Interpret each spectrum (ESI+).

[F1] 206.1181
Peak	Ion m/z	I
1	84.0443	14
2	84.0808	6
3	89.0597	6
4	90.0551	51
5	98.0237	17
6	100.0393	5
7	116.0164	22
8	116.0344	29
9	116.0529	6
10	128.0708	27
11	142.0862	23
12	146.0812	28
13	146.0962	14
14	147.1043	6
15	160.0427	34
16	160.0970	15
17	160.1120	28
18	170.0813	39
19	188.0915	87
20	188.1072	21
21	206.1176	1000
Tentative composition C12H16NO2+. Retention time: 30 s.

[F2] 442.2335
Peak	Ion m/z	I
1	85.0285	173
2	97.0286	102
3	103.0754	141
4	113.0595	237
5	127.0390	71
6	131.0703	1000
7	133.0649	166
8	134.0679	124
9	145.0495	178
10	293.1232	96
Candidate ion formulas, none certain: C24H32N3O5+ (88% of fragment height). If right, neutral C24H31N3O5, [M+H]+. If C24H32N3O5+: fragments: 145.0495 C6H9O4+, 133.0649 C9H9O+, 131.0703 C6H11O3+, 127.0390 C6H7O3+, 113.0595 C6H9O2+, 103.0754 C5H11O2+, 97.0286 C5H5O2+, 85.0285 C4H5O2+. Retention time: 32 s.

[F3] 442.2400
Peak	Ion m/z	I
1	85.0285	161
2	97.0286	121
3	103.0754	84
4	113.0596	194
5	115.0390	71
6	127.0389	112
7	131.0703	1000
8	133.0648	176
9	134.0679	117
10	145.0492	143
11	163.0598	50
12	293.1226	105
Fragments with one fitting formula: 115.0390 C5H7O3+, 103.0754 C5H11O2+, 97.0286 C5H5O2+, 85.0285 C4H5O2+. Retention time: 33 s.

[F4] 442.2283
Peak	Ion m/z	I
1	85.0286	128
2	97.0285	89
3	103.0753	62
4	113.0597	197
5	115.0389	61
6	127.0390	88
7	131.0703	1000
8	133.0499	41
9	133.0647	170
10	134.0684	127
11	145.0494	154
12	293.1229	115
Candidate ion formulas, none certain: C18H36NO11+ (89% of fragment height). If right, neutral C18H32O11, [M+NH4]+. If C18H36NO11+: fragments: 293.1229 C12H21O8+, 145.0494 C6H9O4+, 133.0647 C9H9O+, 133.0499 C5H9O4+, 131.0703 C6H11O3+, 127.0390 C6H7O3+, 115.0389 C5H7O3+, 113.0597 C6H9O2+, 103.0753 C5H11O2+, 97.0285 C5H5O2+, 85.0286 C4H5O2+. Retention time: 34 s.

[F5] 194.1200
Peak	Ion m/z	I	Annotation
1	91.0543	77	C7H7+ loss of C4H9NO2
2	107.0491	34	C7H7O+ loss of C4H9NO
3	130.0217	59
4	135.0440	350	C8H7O2+ loss of C3H9N
5	140.0062	36
6	148.0754	19	C9H10NO+ loss of C2H6O
7	148.1120	31	C10H14N+ loss of CH2O2
8	149.0599	23	C9H9O2+ loss of C2H7N
9	158.0163	21
10	176.0700	21
11	176.1066	69	C11H14NO+ loss of H2O
12	194.1174	1000	precursor
Likely formula C11H15NO2 ([M+H]+, ion C11H16NO2+). Confidence 0.84. Retention time: 35 s.
Candidates for C11H15NO2 [M+H]+, with the chance of each: 1,3-Benzodioxolylbutanamine, CCC(N)Cc1ccc2c(c1)OCO2 (0.04) | CNC(C)Cc1cccc(C(=O)O)c1 (in silico) (0.03) | 2-phenyl-2-(propan-2-ylamino)acetic acid, CC(C)NC(C(=O)O)c1ccccc1 (0.03) | other (0.90)

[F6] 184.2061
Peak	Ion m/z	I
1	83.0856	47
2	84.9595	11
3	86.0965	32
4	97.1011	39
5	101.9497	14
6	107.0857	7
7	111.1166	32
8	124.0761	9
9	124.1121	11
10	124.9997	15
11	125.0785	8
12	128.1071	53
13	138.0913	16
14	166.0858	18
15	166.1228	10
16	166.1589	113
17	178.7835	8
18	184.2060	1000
Likely formula C12H25N ([M+H]+, ion C12H26N+). Retention time: 85 s.

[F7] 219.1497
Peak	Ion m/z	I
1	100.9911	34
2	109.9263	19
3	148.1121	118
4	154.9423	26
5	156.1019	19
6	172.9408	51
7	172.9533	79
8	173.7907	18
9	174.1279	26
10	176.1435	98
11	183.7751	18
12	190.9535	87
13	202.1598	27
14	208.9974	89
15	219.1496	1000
Tentative composition C13H19N2O+. A better scan would help confirm this. Retention time: 85 s.

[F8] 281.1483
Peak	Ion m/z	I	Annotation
1	84.0445	168	C4H6NO+ loss of C10H15NO3
2	88.0758	127	C4H10NO+ loss of C10H11NO3
3	105.0699	44	C8H9+ loss of C6H12N2O4
4	107.0491	294	C7H7O+ loss of C7H14N2O3
5	120.0808	46	C8H10N+ loss of C6H11NO4
6	130.0499	145	C5H8NO3+ loss of C9H13NO
7	131.0535	83
8	132.0549	63
9	133.0650	358	C9H9O+ loss of C5H12N2O3
10	134.0682	210
11	135.0705	226
12	135.0805	210	C9H11O+ loss of C5H10N2O3
13	147.0767	48	C5H11N2O3+ loss of C9H10O
14	147.0916	43	C9H11N2+ loss of C5H10O4
15	148.0800	42
16	149.0809	54	C6H13O4+ loss of C8H8N2
17	151.0701	122
18	152.1071	1000	C9H14NO+ loss of C5H7NO3
19	235.1439	101	C13H19N2O2+ loss of CH2O2
20	263.1239	47
21	264.1229	588	C14H18NO4+ loss of NH3
22	281.1492	496	precursor
Likely formula C14H20N2O4 ([M+H]+, ion C14H21N2O4+). Confidence 0.78. Retention time: 90 s.

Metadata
Sample origin: Cucumis melo
Acquired on: q-exactive
Sample metadata: treatment: untreated seeds (control); material: stem; time: 45 days plant
Project: Bacterized plants 2 - control and 3610
Tags: Bacillus, melon
